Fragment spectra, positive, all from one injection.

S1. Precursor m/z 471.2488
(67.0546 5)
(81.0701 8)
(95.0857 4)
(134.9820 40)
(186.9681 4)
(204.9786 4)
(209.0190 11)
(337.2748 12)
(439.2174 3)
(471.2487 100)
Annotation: [M+Na]+ of C22H41O7P; a weak lead is CCCCCC=CCC=CCCCCCCCC(=O)OCC(O)COP(=O)(O)OC or something close to it. RT = 7.2 min.
Ranked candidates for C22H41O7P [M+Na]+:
CCCCCC=CCC=CCCCCCCCC(=O)OCC(O)COP(=O)(O)OC 0.54
CCCCCC=CCC=CCCCCCCCC(=O)OC(CO)COP(=O)(O)OC (in silico) 0.06
other 0.40
Peak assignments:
m/z 67.0546 C5H7+
m/z 81.0701 C6H9+
m/z 95.0857 C7H11+
m/z 134.9820 CH5NaO4P+
m/z 209.0190 C4H11NaO6P+
m/z 337.2748 C21H37O3+
m/z 471.2487 C22H41NaO7P+ (precursor)

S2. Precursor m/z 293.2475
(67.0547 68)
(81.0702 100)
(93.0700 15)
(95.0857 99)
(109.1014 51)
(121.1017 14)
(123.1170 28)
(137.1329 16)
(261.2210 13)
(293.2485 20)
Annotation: A weak lead: FA 18:3 methyl ester, C19H32O2, [M+H]+. RT = 7.2 min.
Peak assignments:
m/z 67.0547 C5H7+
m/z 81.0702 C6H9+
m/z 93.0700 C7H9+
m/z 95.0857 C7H11+
m/z 109.1014 C8H13+
m/z 121.1017 C9H13+
m/z 123.1170 C9H15+
m/z 137.1329 C10H17+
m/z 261.2210 C18H29O+ (CH4O lost)
m/z 293.2485 C19H33O2+ (precursor)

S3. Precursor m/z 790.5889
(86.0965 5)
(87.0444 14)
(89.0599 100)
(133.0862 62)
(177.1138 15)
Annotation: Tentative composition C39H84NO14+. RT = 7.2 min.
Ranked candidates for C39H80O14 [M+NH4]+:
CCCCCCCCCCCCCOCCOCCOCCOCCOCCOCCOCCOCCOCCOCCOCCOCCOCCO 0.47
other 0.53
Peak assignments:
m/z 87.0444 C4H7O2+
m/z 89.0599 C4H9O2+
m/z 133.0862 C6H13O3+

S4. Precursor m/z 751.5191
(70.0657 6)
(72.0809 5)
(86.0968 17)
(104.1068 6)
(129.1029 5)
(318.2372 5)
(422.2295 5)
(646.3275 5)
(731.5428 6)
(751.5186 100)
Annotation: Fragments with one fitting formula: 104.1068 C5H14NO+, 86.0968 C5H12N+, 72.0809 C4H10N+, 70.0657 C4H8N+. Possible markers: 104.1068 (choline), 86.0968 (leucine or isoleucine immonium), 70.0657 (proline immonium). No formula scored well. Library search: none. RT = 7.2 min

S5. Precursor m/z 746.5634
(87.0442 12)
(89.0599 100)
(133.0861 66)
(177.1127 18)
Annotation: C37H80NO13+; most likely C37H76O13 as [M+NH4]+. No structure assigned. RT = 7.2 min.
Ranked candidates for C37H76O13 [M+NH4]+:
CCCCCCCCCCCCCOCCOCCOCCOCCOCCOCCOCCOCCOCCOCCOCCOCCO 0.46
CC(C)CCCCCCCCCCOCCOCCOCCOCCOCCOCCOCCOCCOCCOCCOCCOCCO 0.04
other 0.50
Peak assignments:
m/z 87.0442 C4H7O2+
m/z 89.0599 C4H9O2+
m/z 133.0861 C6H13O3+
m/z 177.1127 C8H17O4+

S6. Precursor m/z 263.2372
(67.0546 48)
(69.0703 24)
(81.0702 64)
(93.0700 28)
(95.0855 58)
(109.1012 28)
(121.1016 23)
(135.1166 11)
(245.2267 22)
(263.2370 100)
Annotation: Composition C18H31O+; not identified further. Likely class: Fatty Acyls. RT = 7.2 min.
Peak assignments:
m/z 67.0546 C5H7+
m/z 69.0703 C5H9+
m/z 81.0702 C6H9+
m/z 93.0700 C7H9+
m/z 95.0855 C7H11+
m/z 109.1012 C8H13+
m/z 121.1016 C9H13+
m/z 135.1166 C10H15+
m/z 245.2267 C18H29+ (H2O lost)
m/z 263.2370 C18H31O+ (precursor)

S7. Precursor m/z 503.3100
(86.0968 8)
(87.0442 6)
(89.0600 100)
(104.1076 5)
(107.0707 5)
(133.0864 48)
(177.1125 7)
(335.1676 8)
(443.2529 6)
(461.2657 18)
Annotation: Fragments with one fitting formula: 133.0864 C6H13O3+, 107.0707 C4H11O3+, 89.0600 C4H9O2+, 87.0442 C4H7O2+, 86.0968 C5H12N+. Possible markers: 133.0864 (polyethylene glycol unit), 89.0600 (polyethylene glycol unit). No formula scored well. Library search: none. RT = 7.2 min

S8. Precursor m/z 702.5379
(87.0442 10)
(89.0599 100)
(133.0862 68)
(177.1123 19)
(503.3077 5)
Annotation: Tentative composition C35H76NO12+. RT = 7.2 min.
Ranked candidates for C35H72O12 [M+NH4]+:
CCCCCCCCCCCCCOCCOCCOCCOCCOCCOCCOCCOCCOCCOCCOCCO 0.41
other 0.59
Peak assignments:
m/z 87.0442 C4H7O2+
m/z 89.0599 C4H9O2+
m/z 133.0862 C6H13O3+
m/z 177.1123 C8H17O4+
m/z 503.3077 C22H47O12+

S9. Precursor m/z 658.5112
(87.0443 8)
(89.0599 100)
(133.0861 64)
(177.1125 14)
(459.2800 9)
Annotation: C33H72NO11+; most likely C33H68O11 as [M+NH4]+. No structure assigned. Likely class: Organooxygen compounds. RT = 7.2 min.
Ranked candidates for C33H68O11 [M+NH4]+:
C13-Alcohol-10-ethoxylate, CCCCCCCCCCCCCOCCOCCOCCOCCOCCOCCOCCOCCOCCOCCO 0.23
CCCCCCCCCCCC(C)OCCOCCOCCOCCOCCOCCOCCOCCOCCOCCO 0.20
CC(C)CCCCCCCCCCOCCOCCOCCOCCOCCOCCOCCOCCOCCOCCO 0.05
other 0.52
Peak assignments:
m/z 87.0443 C4H7O2+
m/z 89.0599 C4H9O2+
m/z 133.0861 C6H13O3+
m/z 177.1125 C8H17O4+
m/z 459.2800 C20H43O11+

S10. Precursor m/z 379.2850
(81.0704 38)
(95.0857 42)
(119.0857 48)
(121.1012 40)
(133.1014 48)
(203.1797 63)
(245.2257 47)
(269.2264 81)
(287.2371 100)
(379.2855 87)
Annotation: C23H39O4+; most likely C23H38O4 as [M+H]+. No structure assigned. Likely class: Glycerolipids. RT = 7.2 min.
Peak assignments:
m/z 81.0704 C6H9+
m/z 95.0857 C7H11+
m/z 119.0857 C9H11+
m/z 121.1012 C9H13+
m/z 133.1014 C10H13+
m/z 203.1797 C15H23+
m/z 245.2257 C18H29+
m/z 269.2264 C20H29+
m/z 287.2371 C20H31O+ (C3H8O3 lost)
m/z 379.2855 C23H39O4+ (precursor)

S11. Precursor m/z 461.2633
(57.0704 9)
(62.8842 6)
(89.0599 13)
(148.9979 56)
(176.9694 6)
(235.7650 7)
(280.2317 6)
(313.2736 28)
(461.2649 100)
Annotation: C21H43NaO7P+; most likely C21H43O7P as [M+Na]+. No structure assigned. This scan alone may not settle the call. RT = 7.2 min.
Ranked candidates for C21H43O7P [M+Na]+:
CCCCCCCCCCCCCCCC(=O)OCC(O)COP(=O)(O)OCC 0.31
CCCCCCCCCCCCCCCC(=O)OCC(O)COP(=O)(OC)OC 0.09
other 0.60
Peak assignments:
m/z 57.0704 C4H9+
m/z 89.0599 C4H9O2+
m/z 148.9979 C2H7NaO4P+
m/z 313.2736 C19H37O3+
m/z 461.2649 C21H43NaO7P+ (precursor)

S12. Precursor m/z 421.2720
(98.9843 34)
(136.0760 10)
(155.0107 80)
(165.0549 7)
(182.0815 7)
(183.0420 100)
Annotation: Tentative composition C21H42O6P+. May be an in-source fragment. RT = 7.3 min.
Peak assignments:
m/z 98.9843 H4O4P+
m/z 155.0107 C3H8O5P+
m/z 165.0549 C9H9O3+
m/z 183.0420 C5H12O5P+

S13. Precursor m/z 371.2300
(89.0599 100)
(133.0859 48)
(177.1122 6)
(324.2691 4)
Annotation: Tentatively Octaethylene glycol, OCCOCCOCCOCCOCCOCCOCCOCCO (C16H34O9, [M+H]+). Likely class: Organooxygen compounds. RT = 7.3 min.
Ranked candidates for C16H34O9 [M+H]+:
Octaethylene glycol, OCCOCCOCCOCCOCCOCCOCCOCCO 0.53
other 0.47
Peak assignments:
m/z 89.0599 C4H9O2+
m/z 133.0859 C6H13O3+
m/z 177.1122 C8H17O4+

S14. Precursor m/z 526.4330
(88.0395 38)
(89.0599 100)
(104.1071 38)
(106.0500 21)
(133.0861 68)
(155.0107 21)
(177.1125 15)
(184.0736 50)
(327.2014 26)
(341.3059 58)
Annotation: Fragments with one fitting formula: 133.0861 C6H13O3+, 106.0500 C3H8NO3+, 104.1071 C5H14NO+, 89.0599 C4H9O2+, 88.0395 C3H6NO2+. Possible markers: 133.0861 (polyethylene glycol unit), 104.1071 (choline), 89.0599 (polyethylene glycol unit). No formula scored well. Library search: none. RT = 7.3 min

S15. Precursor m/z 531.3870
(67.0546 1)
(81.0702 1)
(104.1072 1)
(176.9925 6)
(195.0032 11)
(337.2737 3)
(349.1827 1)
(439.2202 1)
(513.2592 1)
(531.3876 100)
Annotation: Composition C27H56NaO8+; not identified further. This ion alone may not settle the call. RT = 7.3 min

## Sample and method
Source: Mus musculus
Mass spectrometer: Q Exactive
Method: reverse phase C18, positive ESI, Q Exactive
Material: duodenum
Extract: methanol-water (1:1)
Project: ABX 3D Mouse Plates 1-16
MassIVE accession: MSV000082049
